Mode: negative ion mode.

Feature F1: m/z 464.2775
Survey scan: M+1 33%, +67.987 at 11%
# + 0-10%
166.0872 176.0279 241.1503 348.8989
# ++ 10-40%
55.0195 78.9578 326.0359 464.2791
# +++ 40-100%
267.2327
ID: Likely the lipid LPE 17:1 (C22H44NO7P, [M-H]-). (p = 0.75). Retention 287 s. CE 40.
Annotated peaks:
- 55.0195: C3H3O-
- 78.9578: O3P-
- 166.0872: C9H12NO2-
- 267.2327: C17H31O2-
- 464.2791: C22H43NO7P- (precursor)

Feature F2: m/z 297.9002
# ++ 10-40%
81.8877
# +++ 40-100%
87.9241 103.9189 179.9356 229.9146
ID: Reads as inorganic or metal-containing ion. (p = 0.80) The spectrum may be mixed. Retention 287 s. CE 40.

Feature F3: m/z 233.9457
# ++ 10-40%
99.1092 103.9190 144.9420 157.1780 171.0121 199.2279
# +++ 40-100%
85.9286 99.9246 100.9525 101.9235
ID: Reads as inorganic or metal-containing ion. (p = 0.80) The spectrum may be mixed. Retention 287 s. CE 40.

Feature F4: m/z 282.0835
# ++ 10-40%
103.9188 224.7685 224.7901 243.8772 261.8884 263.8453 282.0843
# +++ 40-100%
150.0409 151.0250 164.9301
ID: Tentatively Guanosine, Nc1nc2c(ncn2C2OC(CO)C(O)C2O)c(=O)[nH]1 (C10H13N5O5, [M-H]-). The spectrum may be mixed. Retention 287 s. CE 40.

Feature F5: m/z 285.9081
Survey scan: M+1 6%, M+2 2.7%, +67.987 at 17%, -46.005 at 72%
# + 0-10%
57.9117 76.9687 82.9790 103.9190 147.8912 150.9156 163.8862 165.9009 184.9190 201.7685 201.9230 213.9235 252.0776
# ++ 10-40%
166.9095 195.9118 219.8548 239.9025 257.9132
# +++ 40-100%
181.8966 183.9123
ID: Reads as inorganic or metal-containing ion. (p = 0.80). Retention 287 s. CE 40.

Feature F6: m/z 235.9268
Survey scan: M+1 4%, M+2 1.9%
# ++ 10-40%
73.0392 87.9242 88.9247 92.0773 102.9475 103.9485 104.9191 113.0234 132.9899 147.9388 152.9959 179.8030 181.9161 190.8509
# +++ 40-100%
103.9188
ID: Reads as inorganic or metal-containing ion. (p = 0.80). Retention 288 s. CE 40.

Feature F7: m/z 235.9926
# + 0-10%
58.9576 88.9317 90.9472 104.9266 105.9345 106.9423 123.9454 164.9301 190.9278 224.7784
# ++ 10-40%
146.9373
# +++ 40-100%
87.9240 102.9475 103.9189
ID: Reads as inorganic or metal-containing ion. (p = 0.80) The spectrum may be mixed. Retention 288 s. CE 40.

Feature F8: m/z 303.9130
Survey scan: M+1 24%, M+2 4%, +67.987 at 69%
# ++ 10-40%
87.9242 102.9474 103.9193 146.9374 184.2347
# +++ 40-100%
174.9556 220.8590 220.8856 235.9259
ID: Reads as inorganic or metal-containing ion. (p = 0.80). Retention 288 s. CE 40.

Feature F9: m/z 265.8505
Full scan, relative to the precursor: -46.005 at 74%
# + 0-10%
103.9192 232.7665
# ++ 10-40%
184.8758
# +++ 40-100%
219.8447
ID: Reads as inorganic or metal-containing ion. (p = 0.80). Retention 288 s. CE 40.

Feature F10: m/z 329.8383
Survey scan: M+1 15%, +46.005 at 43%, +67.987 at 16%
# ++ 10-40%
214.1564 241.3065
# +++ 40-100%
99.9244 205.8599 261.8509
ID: Reads as inorganic or metal-containing ion. (p = 0.65). Retention 288 s. CE 40.

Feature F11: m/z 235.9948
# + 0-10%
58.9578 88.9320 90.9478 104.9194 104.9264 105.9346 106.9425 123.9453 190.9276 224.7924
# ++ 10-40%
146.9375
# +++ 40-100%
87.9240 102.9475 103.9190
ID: Reads as inorganic or metal-containing ion. (p = 0.80) The spectrum may be mixed. Retention 289 s. CE 40.

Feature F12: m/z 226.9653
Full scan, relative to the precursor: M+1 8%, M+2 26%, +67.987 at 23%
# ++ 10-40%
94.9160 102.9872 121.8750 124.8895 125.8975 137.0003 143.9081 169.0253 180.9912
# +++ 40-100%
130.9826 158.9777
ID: Reads as inorganic or metal-containing ion. (p = 0.80). Retention 289 s. CE 40.

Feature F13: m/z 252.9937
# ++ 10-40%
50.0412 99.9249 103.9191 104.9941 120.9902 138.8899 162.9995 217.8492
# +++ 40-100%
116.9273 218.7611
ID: Reads as inorganic or metal-containing ion. (p = 0.65) The spectrum may be mixed. Retention 289 s. CE 40.

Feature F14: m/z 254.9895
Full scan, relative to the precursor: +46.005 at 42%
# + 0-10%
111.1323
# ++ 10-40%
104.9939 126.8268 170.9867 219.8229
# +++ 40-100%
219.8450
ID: Reads as inorganic or metal-containing ion. (p = 0.65). Retention 289 s. CE 40.

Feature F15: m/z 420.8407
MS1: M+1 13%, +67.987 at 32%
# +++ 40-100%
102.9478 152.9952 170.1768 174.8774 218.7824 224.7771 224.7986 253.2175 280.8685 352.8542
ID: Reads as inorganic or metal-containing ion. (p = 0.65). Retention 289 s. CE 40.

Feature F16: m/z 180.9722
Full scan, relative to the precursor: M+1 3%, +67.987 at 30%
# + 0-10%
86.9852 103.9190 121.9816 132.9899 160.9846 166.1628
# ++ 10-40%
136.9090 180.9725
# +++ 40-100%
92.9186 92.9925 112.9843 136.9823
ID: Reads as inorganic or metal-containing ion. (p = 0.80). Retention 290 s. CE 40.

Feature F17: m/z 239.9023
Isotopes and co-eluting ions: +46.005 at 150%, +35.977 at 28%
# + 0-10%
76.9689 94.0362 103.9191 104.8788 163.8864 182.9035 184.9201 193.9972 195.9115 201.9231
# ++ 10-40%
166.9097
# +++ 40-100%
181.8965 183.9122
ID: Reads as inorganic or metal-containing ion. (p = 0.80). Retention 290 s. CE 40.

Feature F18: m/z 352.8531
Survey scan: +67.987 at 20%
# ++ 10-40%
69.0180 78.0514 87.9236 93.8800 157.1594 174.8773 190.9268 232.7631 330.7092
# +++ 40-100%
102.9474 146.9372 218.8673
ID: Reads as inorganic or metal-containing ion. (p = 0.80). Retention 290 s. CE 40.

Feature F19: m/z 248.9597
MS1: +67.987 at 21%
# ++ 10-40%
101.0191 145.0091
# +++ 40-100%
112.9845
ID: Best ion formula, uncertain: C10H2O6P-. Possibly formed in the source. Much of the strong signal is not assigned to this ion. Retention 292 s. CE 40.

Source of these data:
Species: Edwardsiella tarda
Acquired on: Agilent 6470A
Treatment: control (no arginine)
Strain: ATCC 15947
Material: Bacterial cells
Medium: M9 minimal medium
Time: 5 h
This injection: sample source: Wild-type
Data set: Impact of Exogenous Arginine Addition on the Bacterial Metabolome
